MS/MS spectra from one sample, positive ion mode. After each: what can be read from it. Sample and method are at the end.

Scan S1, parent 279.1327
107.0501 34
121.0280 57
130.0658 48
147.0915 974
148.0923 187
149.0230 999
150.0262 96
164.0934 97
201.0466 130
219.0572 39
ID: Likely alpha-ribazole, Cc1cc2ncn(C3OC(CO)C(O)C3O)c2cc1C (C14H18N2O4, [M+H]+). Retention 1.2 min.
Annotated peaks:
149.0230 C8H5O3+ (loss of C6H14N2O)
147.0915 C9H11N2+ (piece *n1cnc2cc(C)c(C)cc21)
130.0658 C9H8N+ (loss of C5H11NO4)
121.0280 C7H5O2+ (loss of C7H14N2O2)
Ranked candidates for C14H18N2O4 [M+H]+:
alpha-ribazole, Cc1cc2ncn(C3OC(CO)C(O)C3O)c2cc1C: 0.78
not listed: 0.22

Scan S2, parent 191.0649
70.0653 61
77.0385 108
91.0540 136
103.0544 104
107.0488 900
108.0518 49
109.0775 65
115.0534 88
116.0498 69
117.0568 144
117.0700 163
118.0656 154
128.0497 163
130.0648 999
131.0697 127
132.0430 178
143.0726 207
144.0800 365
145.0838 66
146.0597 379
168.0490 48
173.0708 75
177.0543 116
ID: By mass alone: 130.0648 C9H8N+, 128.0497 C9H6N+, 118.0656 C8H8N+, 117.0700 C9H9+, 116.0498 C8H6N+, 103.0544 C8H7+, 91.0540 C7H7+, 77.0385 C6H5+. No confident formula. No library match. Retention 2.0 min.

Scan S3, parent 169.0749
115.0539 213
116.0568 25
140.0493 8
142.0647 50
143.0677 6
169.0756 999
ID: [M+H]+ of C11H8N2; a weak lead is Norharman, c1ccc2c(c1)[nH]c1cnccc12 or something close to it. Retention 3.8 min.
Annotated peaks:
169.0756 C11H9N2+ precursor
142.0647 C10H8N+ (loss of HCN)
115.0539 C9H7+ (loss of C2H2N2)
Ranked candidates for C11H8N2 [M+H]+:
Norharman, c1ccc2c(c1)[nH]c1cnccc12: 0.47
5-Carboline, c1ccc2c(c1)[nH]c1ccncc12: 0.04
not listed: 0.49

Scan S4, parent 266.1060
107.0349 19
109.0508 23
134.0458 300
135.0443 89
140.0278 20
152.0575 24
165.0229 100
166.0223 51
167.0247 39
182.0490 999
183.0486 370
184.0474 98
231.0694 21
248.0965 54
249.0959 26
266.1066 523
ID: Likely CSc1nc(NCC=C(C)CO)c2[nH]cnc2n1 (C11H15N5OS, [M+H]+). Retention 5.0 min.
Annotated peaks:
266.1066 C11H16N5OS+ precursor
248.0965 C11H14N5S+ (loss of H2O)
182.0490 C6H8N5S+ (piece *Nc1nc(SC)nc2nc[nH]c12)
165.0229 C6H5N4S+ (piece *c1nc(SC)nc2nc[nH]c12)
134.0458 C5H4N5+ (loss of C6H12OS)
Ranked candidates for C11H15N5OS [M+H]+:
CSc1nc(NCC=C(C)CO)c2[nH]cnc2n1: 0.73
not listed: 0.27

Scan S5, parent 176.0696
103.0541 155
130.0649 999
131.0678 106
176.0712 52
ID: Likely Indole-3-acetic acid, O=C(O)Cc1c[nH]c2ccccc12 (C10H9NO2, [M+H]+). Retention 5.1 min.
Annotated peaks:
176.0712 C10H10NO2+ precursor
130.0649 C9H8N+ indolylmethyl (quinolinium)
103.0541 C8H7+ (loss of C2H3NO2)
Ranked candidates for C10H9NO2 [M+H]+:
Indole-3-acetic acid, O=C(O)Cc1c[nH]c2ccccc12: 0.71
not listed: 0.29

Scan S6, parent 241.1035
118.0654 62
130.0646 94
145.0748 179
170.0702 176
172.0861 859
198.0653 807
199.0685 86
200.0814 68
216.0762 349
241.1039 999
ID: By mass alone: 130.0646 C9H8N+. No confident formula. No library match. Retention 5.3 min.

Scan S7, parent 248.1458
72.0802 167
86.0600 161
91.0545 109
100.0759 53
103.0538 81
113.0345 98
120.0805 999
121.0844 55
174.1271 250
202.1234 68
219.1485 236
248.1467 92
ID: By mass alone: 120.0805 C8H10N+, 103.0538 C8H7+, 91.0545 C7H7+, 72.0802 C4H10N+. Candidate ion formulas, none certain: C15H22NS+ 0.37. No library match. Retention 5.4 min.

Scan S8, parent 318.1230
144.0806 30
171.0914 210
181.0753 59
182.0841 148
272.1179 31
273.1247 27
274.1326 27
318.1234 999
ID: Tentative composition C19H16N3O2+. Retention 5.9 min.
Annotated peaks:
318.1234 C19H16N3O2+ precursor
274.1326 C18H16N3+ (loss of CO2)
272.1179 C18H14N3+ (loss of CH2O2)
181.0753 C12H9N2+ (loss of C7H7NO2)
171.0914 C11H11N2+ (loss of C8H5NO2)
144.0806 C10H10N+ (loss of C9H6N2O2)

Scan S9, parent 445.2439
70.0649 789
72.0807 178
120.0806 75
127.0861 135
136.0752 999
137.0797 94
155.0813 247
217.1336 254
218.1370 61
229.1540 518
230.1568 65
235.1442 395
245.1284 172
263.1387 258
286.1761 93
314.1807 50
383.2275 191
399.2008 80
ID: By mass alone: 120.0806 C8H10N+, 72.0807 C4H10N+, 70.0649 C4H8N+. Candidate ion formulas, none certain: C23H33N4O5+ 0.17. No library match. Retention 6.7 min.

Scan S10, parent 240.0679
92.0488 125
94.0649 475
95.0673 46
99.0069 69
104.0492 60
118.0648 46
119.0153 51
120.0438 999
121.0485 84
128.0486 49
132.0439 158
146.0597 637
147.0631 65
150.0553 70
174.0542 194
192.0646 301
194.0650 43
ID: Tentatively Thiobutacin, CSC(CC(=O)c1ccccc1N)C(=O)O (C11H13NO3S, [M+H]+). Retention 6.8 min.
Annotated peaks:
192.0646 C10H10NO3+ (loss of CH4S)
174.0542 C10H8NO2+ (loss of CH6OS)
150.0553 C8H8NO2+ (loss of C3H6OS)
146.0597 C9H8NO+ (loss of C2H6O2S)
132.0439 C8H6NO+ (loss of C3H8O2S)
128.0486 C9H6N+ (loss of C2H8O3S)
120.0438 C7H6NO+ (loss of C4H8O2S)
119.0153 C4H7O2S+ (loss of C7H7NO)
118.0648 C8H8N+ (loss of C3H6O3S)
104.0492 C7H6N+ (loss of C4H8O3S)
99.0069 C4H3O3+ (loss of C7H11NS)
94.0649 C6H8N+ (loss of C5H6O3S)
92.0488 C6H6N+ (loss of C5H8O3S)
Ranked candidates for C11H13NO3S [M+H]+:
Thiobutacin, CSC(CC(=O)c1ccccc1N)C(=O)O: 0.69
4-anilino-2-methylsulfanyl-4-oxobutanoic acid, CSC(CC(=O)Nc1ccccc1)C(=O)O: 0.06
not listed: 0.25

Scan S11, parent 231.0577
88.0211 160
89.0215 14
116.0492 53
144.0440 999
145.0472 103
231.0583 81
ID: Tentatively 3-(4,5-dihydro-1,3-thiazole-2-carbonyl)-1H-indole, O=C(C1=NCCS1)c1c[nH]c2ccccc12 (C12H10N2OS, [M+H]+). Retention 7.6 min.
Annotated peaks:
231.0583 C12H11N2OS+ precursor
144.0440 C9H6NO+ (loss of C3H5NS)
116.0492 C8H6N+ (loss of C4H5NOS)
88.0211 C3H6NS+ (loss of C9H5NO)
Ranked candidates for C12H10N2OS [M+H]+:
3-(4,5-dihydro-1,3-thiazole-2-carbonyl)-1H-indole, O=C(C1=NCCS1)c1c[nH]c2ccccc12: 0.56
not listed: 0.44

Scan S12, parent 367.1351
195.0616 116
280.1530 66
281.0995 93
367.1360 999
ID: Ion formula C16H24NaO8+; adduct and structure open. A better scan would help confirm this. Retention 8.1 min.
Annotated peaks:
367.1360 C16H24NaO8+ precursor
195.0616 C8H12NaO4+ (loss of C8H12O4)

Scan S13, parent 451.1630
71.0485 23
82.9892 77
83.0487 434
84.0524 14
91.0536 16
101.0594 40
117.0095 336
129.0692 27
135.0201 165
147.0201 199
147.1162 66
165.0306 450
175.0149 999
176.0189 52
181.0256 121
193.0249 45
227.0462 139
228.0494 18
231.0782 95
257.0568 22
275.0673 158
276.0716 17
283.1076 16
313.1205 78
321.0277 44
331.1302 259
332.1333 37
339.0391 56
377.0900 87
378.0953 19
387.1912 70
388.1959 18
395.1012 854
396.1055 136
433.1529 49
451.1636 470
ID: Tentative composition C19H33O8P2+. Retention 8.3 min.
Annotated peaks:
451.1636 C19H33O8P2+ precursor
433.1529 C19H31O7P2+ (loss of H2O)
395.1012 C15H25O8P2+ (loss of C4H8)
377.0900 C15H23O7P2+ (loss of C4H10O)
339.0391 C11H17O8P2+ (loss of C8H16)
321.0277 C11H15O7P2+ (loss of C8H18O)
313.1205 C15H22O5P+ (loss of C4H11O3P)
227.0462 C10H12O4P+
193.0249 C6H10O5P+
181.0256 C5H10O5P+
175.0149 C6H8O4P+
165.0306 C5H10O4P+
147.1162 C11H15+
147.0201 C5H8O3P+
135.0201 C4H8O3P+
83.0487 C5H7O+
82.9892 H4O3P+

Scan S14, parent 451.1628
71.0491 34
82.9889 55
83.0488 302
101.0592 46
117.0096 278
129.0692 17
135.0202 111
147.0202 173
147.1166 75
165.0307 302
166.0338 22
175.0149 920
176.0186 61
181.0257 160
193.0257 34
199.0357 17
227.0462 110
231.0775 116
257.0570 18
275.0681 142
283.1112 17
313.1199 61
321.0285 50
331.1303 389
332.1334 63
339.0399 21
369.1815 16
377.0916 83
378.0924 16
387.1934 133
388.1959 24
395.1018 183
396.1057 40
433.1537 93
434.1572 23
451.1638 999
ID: Tentative composition C19H33O8P2+. Retention 8.6 min.
Annotated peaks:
451.1638 C19H33O8P2+ precursor
433.1537 C19H31O7P2+ (loss of H2O)
395.1018 C15H25O8P2+ (loss of C4H8)
377.0916 C15H23O7P2+ (loss of C4H10O)
321.0285 C11H15O7P2+ (loss of C8H18O)
313.1199 C15H22O5P+ (loss of C4H11O3P)
231.0775 C10H16O4P+
227.0462 C10H12O4P+
181.0257 C5H10O5P+
175.0149 C6H8O4P+
165.0307 C5H10O4P+
147.1166 C11H15+
147.0202 C5H8O3P+
135.0202 C4H8O3P+
101.0592 C5H9O2+
83.0488 C5H7O+
82.9889 H4O3P+

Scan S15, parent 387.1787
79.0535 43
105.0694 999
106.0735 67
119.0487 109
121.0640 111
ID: Tentatively Cc1ccc(C2OC3COC(c4ccc(C)cc4)OC3C(C(O)CO)O2)cc1 (C22H26O6, [M+H]+). Retention 9.0 min.
Annotated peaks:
121.0640 C8H9O+
119.0487 C8H7O+
105.0694 C8H9+
79.0535 C6H7+
Ranked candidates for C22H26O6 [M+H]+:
Cc1ccc(C2OC3COC(c4ccc(C)cc4)OC3C(C(O)CO)O2)cc1: 0.51
Cc1ccc(C2OCC(C3OC(c4ccc(C)cc4)OC3C(O)CO)O2)cc1: 0.05
Cc1ccc(C2OCC(C(O)C(O)C3COC(c4ccc(C)cc4)O3)O2)cc1: 0.04
not listed: 0.40

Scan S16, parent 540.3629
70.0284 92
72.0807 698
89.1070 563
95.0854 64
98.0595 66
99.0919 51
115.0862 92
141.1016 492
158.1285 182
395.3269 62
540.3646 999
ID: By mass alone: 115.0862 C5H11N2O+, 99.0919 C5H11N2+, 95.0854 C7H11+, 89.1070 C4H13N2+, 72.0807 C4H10N+, 70.0284 C3H4NO+. Candidate ion formulas, none certain: C28H50N3O7+ 0.15. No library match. Retention 9.0 min.

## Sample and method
Sample origin: Burkholderia cenocepacia
MS platform: impact II
Extract: ethyl acetate
Method: positive mode, impact II
Medium: M9 minimal medium
Strain: J2315
Dataset: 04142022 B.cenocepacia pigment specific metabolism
